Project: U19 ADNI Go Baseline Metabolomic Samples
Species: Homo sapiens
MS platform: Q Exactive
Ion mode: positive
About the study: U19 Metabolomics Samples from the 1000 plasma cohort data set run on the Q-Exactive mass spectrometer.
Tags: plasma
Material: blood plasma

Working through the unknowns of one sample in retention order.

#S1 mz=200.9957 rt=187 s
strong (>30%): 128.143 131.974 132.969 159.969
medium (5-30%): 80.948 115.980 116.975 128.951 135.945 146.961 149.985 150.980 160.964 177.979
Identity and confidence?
Reads as inorganic or metal-containing ion.

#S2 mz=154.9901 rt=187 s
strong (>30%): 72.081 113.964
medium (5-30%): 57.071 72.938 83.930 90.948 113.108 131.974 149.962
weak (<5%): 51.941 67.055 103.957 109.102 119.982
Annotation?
Likely iron adduct ion: FeC4H7N2O+.

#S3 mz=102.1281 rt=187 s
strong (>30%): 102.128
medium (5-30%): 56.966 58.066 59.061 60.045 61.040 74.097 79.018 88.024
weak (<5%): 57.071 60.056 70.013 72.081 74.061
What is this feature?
Best ion formula, uncertain: C6H16N+.

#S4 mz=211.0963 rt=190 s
strong (>30%): 105.034 [C7H5O+ benzoyl] 149.060 [C9H9O2+ (piece *CCOC(=O)c1ccccc1)]
medium (5-30%): 150.063
weak (<5%): 95.050 106.037
Which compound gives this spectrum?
Likely 2-(2-Hydroxyethoxy)ethyl benzoate, O=C(OCCOCCO)c1ccccc1 (C11H14O4, [M+H]+). Likely class: Benzene and substituted derivatives.
Ranked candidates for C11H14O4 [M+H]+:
2-(2-Hydroxyethoxy)ethyl benzoate, O=C(OCCOCCO)c1ccccc1 (0.76)
something else (0.24)

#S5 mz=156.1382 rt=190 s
strong (>30%): 72.081 [C4H10N+ (C5H8O lost)]
medium (5-30%): 57.071 [C4H9+ (C5H9NO lost)] 73.085 97.008 106.992 125.002
weak (<5%): 113.107
Identity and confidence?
Ion C9H18NO+, likely [M+H]+ of C9H17NO; structure open.

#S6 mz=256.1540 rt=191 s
strong (>30%): 74.097 [C4H12N+]
medium (5-30%): 80.948 89.060 [C4H9O2+] 95.086 [C7H11+] 121.101 [C9H13+] 128.954 140.068 149.060 193.122 [C12H17O2+ (CH5NO2 lost)] 203.127 [C10H19O4+ (C3H3N lost)] 232.926
weak (<5%): 51.026 77.942 82.945
What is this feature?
Best ion formula, uncertain: C13H22NO4+.

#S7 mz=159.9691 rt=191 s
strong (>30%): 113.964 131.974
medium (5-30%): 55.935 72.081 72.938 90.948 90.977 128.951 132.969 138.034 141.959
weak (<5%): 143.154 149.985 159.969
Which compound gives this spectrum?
Reads as inorganic or metal-containing ion.

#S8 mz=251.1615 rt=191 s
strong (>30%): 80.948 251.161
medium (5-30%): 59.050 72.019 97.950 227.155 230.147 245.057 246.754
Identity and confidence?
Best ion formula, uncertain: C13H24NaO3+. This ion alone may not settle the call.
